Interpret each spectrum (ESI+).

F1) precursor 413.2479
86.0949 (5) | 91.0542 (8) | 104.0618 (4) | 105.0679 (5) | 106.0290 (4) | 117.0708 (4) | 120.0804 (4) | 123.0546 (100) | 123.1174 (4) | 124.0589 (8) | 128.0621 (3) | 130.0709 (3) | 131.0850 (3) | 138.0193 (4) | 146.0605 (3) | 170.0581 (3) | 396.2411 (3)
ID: Likely formula C24H32N2O4 ([M+H]+, ion C24H33N2O4+). Estimated probability 0.81. It comes off at 291 s.
Annotated peaks: 91.0542 = C7H7+; 106.0290 = C6H4NO+; 123.0546 = C6H7N2O+

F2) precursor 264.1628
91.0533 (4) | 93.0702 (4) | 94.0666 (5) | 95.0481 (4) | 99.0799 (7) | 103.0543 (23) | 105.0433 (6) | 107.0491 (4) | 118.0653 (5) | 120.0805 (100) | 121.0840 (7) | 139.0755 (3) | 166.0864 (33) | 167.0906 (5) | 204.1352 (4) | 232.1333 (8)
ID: [M+H]+ of C15H21NO3; a weak lead is 2-(4-methylpentanoylamino)-3-phenylpropanoic acid, CC(C)CCC(=O)NC(Cc1ccccc1)C(=O)O or something close to it. Estimated probability 0.52. It comes off at 313 s.
Annotated peaks: 91.0533 = C7H7+; 93.0702 = C7H9+; 99.0799 = C6H11O+; 103.0543 = C8H7+; 118.0653 = C8H8N+; 120.0805 = C8H10N+; 166.0864 = C9H12NO2+ (loss of C6H10O); 232.1333 = C14H18NO2+ (loss of CH4O)

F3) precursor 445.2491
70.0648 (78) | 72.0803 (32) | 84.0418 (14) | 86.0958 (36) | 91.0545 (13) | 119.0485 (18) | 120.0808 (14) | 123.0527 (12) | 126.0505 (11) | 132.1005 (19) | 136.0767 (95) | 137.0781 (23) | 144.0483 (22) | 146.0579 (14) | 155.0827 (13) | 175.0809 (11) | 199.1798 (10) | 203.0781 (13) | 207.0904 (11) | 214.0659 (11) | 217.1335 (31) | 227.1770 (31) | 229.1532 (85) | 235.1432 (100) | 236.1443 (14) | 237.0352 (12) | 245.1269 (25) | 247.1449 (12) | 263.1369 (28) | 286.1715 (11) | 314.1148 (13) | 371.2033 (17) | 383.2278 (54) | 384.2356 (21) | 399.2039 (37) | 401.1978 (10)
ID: Precursor loses C2H6O to 399.2039. Small ions: 120.0808 C8H10N+, 91.0545 C7H7+, 86.0958 C5H12N+, 72.0803 C4H10N+, 70.0648 C4H8N+. Formula: undetermined. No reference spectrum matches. It comes off at 235 s.

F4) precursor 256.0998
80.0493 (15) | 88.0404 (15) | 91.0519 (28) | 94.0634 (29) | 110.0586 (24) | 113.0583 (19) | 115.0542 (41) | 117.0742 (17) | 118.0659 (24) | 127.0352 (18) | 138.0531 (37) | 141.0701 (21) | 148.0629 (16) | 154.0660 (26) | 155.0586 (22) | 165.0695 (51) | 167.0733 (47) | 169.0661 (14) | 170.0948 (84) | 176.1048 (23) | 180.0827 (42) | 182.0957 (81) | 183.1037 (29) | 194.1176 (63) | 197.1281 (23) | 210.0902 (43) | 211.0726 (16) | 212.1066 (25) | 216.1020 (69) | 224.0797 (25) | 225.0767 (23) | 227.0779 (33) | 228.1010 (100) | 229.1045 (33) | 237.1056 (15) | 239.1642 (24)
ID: Tentative composition C15H14NO3+. It comes off at 302 s.

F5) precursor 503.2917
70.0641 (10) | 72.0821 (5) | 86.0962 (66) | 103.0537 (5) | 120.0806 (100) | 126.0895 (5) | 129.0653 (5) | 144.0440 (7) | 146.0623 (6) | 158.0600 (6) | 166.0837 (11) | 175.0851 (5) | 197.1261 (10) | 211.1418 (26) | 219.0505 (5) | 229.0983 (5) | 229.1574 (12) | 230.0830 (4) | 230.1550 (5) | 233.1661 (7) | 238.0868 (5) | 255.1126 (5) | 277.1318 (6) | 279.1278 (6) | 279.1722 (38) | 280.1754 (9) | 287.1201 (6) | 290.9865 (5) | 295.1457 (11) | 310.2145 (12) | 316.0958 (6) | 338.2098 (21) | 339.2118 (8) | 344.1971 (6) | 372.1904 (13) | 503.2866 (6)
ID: Tentative composition C26H39N4O6+. Estimated probability 0.57. It comes off at 264 s.
Annotated peaks: 70.0641 = C4H8N+; 86.0962 = C5H12N+; 103.0537 = C8H7+; 120.0806 = C8H10N+; 129.0653 = C5H9N2O2+; 144.0440 = C9H6NO+; 158.0600 = C10H8NO+; 175.0851 = C10H11N2O+; 219.0505 = C9H7N4O3+; 229.0983 = C13H13N2O2+; 229.1574 = C16H21O+; 230.1550 = C15H20NO+; 238.0868 = C15H12NO2+; 255.1126 = C15H15N2O2+; 279.1278 = C9H19N4O6+; 295.1457 = C23H19+; 338.2098 = C22H28NO2+; 344.1971 = C19H26N3O3+; 372.1904 = C20H26N3O4+; 503.2866 = precursor

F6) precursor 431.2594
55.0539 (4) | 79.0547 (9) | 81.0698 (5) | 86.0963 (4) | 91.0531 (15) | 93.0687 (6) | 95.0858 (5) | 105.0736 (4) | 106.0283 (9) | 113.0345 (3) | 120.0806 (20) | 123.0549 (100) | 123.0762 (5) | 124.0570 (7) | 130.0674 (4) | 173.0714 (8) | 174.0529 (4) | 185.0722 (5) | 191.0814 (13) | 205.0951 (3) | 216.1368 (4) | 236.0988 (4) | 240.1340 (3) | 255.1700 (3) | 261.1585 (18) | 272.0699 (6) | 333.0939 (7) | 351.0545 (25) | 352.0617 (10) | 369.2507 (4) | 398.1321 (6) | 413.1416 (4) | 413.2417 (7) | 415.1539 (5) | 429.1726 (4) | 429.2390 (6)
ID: Small ions: 120.0806 C8H10N+, 81.0698 C6H9+, 79.0547 C6H7+. Formula: undetermined. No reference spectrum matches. It comes off at 243 s.

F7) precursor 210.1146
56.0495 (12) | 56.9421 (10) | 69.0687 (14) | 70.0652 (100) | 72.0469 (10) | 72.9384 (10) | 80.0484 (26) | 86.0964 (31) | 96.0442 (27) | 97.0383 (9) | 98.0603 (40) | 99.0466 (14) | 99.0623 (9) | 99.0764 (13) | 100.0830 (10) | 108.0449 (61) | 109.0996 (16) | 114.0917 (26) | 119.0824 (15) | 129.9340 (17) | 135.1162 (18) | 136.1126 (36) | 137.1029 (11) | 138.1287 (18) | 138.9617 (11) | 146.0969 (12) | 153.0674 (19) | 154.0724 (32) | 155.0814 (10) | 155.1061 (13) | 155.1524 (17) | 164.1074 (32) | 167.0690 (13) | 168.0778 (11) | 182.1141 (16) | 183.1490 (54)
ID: Likely formula C11H15NO3 ([M+H]+, ion C11H16NO3+). Estimated probability 0.82. It comes off at 283 s.
Annotated peaks: 56.0495 = C3H6N+; 69.0687 = C5H9+; 70.0652 = C4H8N+; 80.0484 = C5H6N+; 86.0964 = C5H12N+; 96.0442 = C5H6NO+; 98.0603 = C5H8NO+; 108.0449 = C6H6NO+; 114.0917 = C6H12NO+ (loss of C5H4O2); 135.1162 = C10H15+ (loss of CHNO3); 136.1126 = C9H14N+ (loss of C2H2O3); 146.0969 = C10H12N+ (loss of CH2O2 + H2O); 155.1061 = C9H15O2+ (loss of C2HNO); 164.1074 = C10H14NO+ (loss of CH2O2); 167.0690 = C9H11O3+ (loss of C2H5N); 168.0778 = C9H12O3+•

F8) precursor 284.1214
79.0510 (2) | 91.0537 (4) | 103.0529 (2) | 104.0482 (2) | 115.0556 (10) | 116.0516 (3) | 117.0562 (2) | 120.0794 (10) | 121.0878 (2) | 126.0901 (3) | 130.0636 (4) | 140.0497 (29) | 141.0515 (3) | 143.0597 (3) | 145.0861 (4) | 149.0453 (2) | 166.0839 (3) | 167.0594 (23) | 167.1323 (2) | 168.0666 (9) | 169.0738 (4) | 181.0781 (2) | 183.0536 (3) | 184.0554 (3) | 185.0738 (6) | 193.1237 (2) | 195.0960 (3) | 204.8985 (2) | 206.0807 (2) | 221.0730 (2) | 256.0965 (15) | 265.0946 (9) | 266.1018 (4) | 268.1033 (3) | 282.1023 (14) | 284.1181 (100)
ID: Likely formula C19H13N3 ([M+H]+, ion C19H14N3+). It comes off at 294 s.

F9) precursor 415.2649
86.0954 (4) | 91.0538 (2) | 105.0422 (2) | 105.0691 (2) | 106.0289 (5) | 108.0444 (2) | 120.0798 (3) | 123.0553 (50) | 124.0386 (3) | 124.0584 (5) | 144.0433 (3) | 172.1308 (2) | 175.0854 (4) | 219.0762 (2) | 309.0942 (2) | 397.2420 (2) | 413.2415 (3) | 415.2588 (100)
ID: Small ions: 120.0798 C8H10N+, 86.0954 C5H12N+. Formula: undetermined. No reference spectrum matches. It comes off at 313 s.

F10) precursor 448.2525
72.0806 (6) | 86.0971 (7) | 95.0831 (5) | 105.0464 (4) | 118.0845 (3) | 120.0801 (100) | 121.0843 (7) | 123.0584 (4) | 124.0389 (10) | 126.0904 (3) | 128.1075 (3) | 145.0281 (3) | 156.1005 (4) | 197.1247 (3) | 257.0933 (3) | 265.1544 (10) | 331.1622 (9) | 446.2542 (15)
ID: Small ions: 120.0801 C8H10N+, 86.0971 C5H12N+, 72.0806 C4H10N+. Formula: undetermined. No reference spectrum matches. It comes off at 310 s.

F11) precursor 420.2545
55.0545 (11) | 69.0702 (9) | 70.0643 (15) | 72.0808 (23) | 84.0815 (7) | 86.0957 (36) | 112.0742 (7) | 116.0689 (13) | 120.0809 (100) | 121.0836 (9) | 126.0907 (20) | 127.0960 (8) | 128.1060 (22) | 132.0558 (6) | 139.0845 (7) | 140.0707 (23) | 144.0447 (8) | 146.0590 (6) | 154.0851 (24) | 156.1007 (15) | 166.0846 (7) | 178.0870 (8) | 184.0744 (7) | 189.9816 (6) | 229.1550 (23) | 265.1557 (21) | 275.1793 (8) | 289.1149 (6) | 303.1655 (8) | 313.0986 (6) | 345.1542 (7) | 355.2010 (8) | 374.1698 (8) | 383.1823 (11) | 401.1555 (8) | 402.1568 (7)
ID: Tentative composition C22H34N3O5+. Estimated probability 0.52. It comes off at 260 s.
Annotated peaks: 55.0545 = C4H7+; 69.0702 = C5H9+; 70.0643 = C4H8N+; 72.0808 = C4H10N+; 84.0815 = C5H10N+; 86.0957 = C5H12N+; 120.0809 = C8H10N+; 126.0907 = C7H12NO+; 128.1060 = C7H14NO+; 132.0558 = C7H6N3+; 140.0707 = C7H10NO2+; 144.0447 = C9H6NO+; 146.0590 = C9H8NO+; 154.0851 = C8H12NO2+; 156.1007 = C8H14NO2+; 178.0870 = C10H12NO2+; 184.0744 = C12H10NO+; 229.1550 = C11H21N2O3+; 265.1557 = C14H21N2O3+; 275.1793 = C21H23+; 355.2010 = C21H27N2O3+ (loss of CH7NO2)

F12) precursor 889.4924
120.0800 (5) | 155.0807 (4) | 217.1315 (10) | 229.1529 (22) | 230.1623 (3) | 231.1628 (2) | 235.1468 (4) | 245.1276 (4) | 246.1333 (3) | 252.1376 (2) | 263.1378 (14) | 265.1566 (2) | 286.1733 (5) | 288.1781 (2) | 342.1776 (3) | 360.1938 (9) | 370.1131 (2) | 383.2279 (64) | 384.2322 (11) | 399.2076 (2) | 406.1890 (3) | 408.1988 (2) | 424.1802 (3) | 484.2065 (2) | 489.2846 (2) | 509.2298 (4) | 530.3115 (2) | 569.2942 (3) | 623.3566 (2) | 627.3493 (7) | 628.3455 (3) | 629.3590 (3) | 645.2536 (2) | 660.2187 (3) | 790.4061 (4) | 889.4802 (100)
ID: [M+H]+ of C46H64N8O10; a weak lead is CCC(C)C(NC(=O)C1CCCN1C(=O)CNC(=O)C1CCCN1C(=O)C(Cc1ccccc1)NC(=O)C1CCCN1C(=O)C(Cc1ccc(O)cc1)NC(=O)C(N)C(C)C)C(=O)O or something close to it. Estimated probability 0.51. It comes off at 236 s.
Structure candidates for C46H64N8O10 [M+H]+, most likely first: CCC(C)C(NC(=O)C1CCCN1C(=O)CNC(=O)C1CCCN1C(=O)C(Cc1ccccc1)NC(=O)C1CCCN1C(=O)C(Cc1ccc(O)cc1)NC(=O)C(N)C(C)C)C(=O)O (38%); other (62%)
Annotated peaks: 120.0800 = C8H10N+; 155.0807 = C7H11N2O2+; 235.1468 = C18H19+; 245.1276 = C14H17N2O2+; 263.1378 = C14H19N2O3+; 286.1733 = C8H24N5O6+; 342.1776 = C14H24N5O5+; 790.4061 = C42H56N5O10+ (loss of C4H9N3); 889.4802 = precursor

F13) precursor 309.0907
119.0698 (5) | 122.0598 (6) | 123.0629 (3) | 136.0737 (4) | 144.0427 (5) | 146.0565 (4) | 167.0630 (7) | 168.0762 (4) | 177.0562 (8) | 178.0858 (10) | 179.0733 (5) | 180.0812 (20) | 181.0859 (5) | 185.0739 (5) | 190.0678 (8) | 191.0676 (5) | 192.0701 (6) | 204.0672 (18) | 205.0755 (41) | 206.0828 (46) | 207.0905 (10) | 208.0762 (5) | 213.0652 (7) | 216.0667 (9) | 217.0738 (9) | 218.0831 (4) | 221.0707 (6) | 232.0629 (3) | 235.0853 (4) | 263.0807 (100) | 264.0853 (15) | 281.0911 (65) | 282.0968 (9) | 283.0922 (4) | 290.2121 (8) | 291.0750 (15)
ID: Likely Flazin, O=C(O)c1cc2c([nH]c3ccccc32)c(-c2ccc(CO)o2)n1 (C17H12N2O4, [M+H]+). Likely class: Harmala alkaloids. Estimated probability 0.77. It comes off at 280 s.
Structure candidates for C17H12N2O4 [M+H]+, most likely first: Flazin, O=C(O)c1cc2c([nH]c3ccccc32)c(-c2ccc(CO)o2)n1 (77%); other (23%)
Annotated peaks: 122.0598 = C7H8NO+; 180.0812 = C13H10N+; 204.0672 = C14H8N2+•; 205.0755 = C14H9N2+; 206.0828 = C14H10N2+•; 207.0905 = C14H11N2+; 208.0762 = C14H10NO+; 213.0652 = C12H9N2O2+ (*c1nc(C(=O)O)cc2c1[nH]c1ccccc12); 221.0707 = C14H9N2O+ (loss of C3H4O3); 235.0853 = C15H11N2O+ (loss of C2H2O3); 263.0807 = C16H11N2O2+ (loss of CH2O2); 281.0911 = C16H13N2O3+ (loss of CO); 291.0750 = C17H11N2O3+ (loss of H2O)

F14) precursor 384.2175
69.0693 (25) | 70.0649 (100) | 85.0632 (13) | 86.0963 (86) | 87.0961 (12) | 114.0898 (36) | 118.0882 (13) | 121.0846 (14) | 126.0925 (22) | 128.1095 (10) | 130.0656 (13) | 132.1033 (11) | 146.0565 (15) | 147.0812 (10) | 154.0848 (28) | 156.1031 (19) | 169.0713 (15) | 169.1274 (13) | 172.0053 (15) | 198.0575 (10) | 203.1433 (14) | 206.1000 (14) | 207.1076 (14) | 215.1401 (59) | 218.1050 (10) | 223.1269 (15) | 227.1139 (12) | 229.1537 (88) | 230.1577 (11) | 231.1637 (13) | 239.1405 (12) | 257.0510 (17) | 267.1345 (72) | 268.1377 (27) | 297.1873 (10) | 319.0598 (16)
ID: Tentative composition C18H30N3O6+. The call may need more than this one scan. Estimated probability 0.55. It comes off at 227 s.
Annotated peaks: 69.0693 = C5H9+; 70.0649 = C4H8N+; 86.0963 = C5H12N+; 130.0656 = C9H8N+; 146.0565 = C4H8N3O3+; 147.0812 = C10H11O+; 154.0848 = C8H12NO2+; 169.0713 = C5H13O6+; 203.1433 = C14H19O+; 215.1401 = C10H19N2O3+; 223.1269 = C8H19N2O5+; 227.1139 = C11H17NO4+•; 229.1537 = C11H21N2O3+; 239.1405 = C15H17N3+•; 267.1345 = C13H19N2O4+

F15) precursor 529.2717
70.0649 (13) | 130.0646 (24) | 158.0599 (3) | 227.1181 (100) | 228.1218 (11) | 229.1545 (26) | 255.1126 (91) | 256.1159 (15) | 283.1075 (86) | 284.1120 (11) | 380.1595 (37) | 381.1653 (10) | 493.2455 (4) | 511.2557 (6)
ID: Tentative composition C27H37N4O7+. This ion alone may not settle the call. Estimated probability 0.88. It comes off at 266 s.
Annotated peaks: 70.0649 = C4H8N+; 130.0646 = C9H8N+; 227.1181 = C14H15N2O+; 229.1545 = C11H21N2O3+; 255.1126 = C15H15N2O2+; 283.1075 = C16H15N2O3+; 380.1595 = C21H22N3O4+; 493.2455 = C27H33N4O5+ (loss of 2 H2O); 511.2557 = C27H35N4O6+ (loss of H2O)

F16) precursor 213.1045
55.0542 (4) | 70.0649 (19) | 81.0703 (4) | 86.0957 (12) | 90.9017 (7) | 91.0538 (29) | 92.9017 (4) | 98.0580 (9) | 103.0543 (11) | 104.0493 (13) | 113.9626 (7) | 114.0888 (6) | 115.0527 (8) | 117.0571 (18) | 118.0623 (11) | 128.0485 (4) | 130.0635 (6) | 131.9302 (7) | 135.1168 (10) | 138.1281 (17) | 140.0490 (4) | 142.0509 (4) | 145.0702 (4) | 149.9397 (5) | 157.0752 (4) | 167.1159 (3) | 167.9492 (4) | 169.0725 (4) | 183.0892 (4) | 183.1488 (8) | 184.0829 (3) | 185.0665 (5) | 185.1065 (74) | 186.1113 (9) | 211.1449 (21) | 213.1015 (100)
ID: Likely formula C13H12N2O ([M+H]+, ion C13H13N2O+). Estimated probability 0.82. It comes off at 300 s.
Annotated peaks: 55.0542 = C4H7+; 70.0649 = C4H8N+; 81.0703 = C6H9+; 91.0538 = C7H7+; 103.0543 = C8H7+; 104.0493 = C7H6N+; 117.0571 = C8H7N+•; 128.0485 = C9H6N+ (loss of C4H7NO); 140.0490 = C10H6N+ (loss of C3H7NO); 157.0752 = C10H9N2+ (loss of C3H4O); 185.1065 = C12H13N2+ (loss of CO); 213.1015 = precursor

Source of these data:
MS platform: Xevo G2 Q-Tof
Run type: medium control
Data set: Stachybotrys at
MassIVE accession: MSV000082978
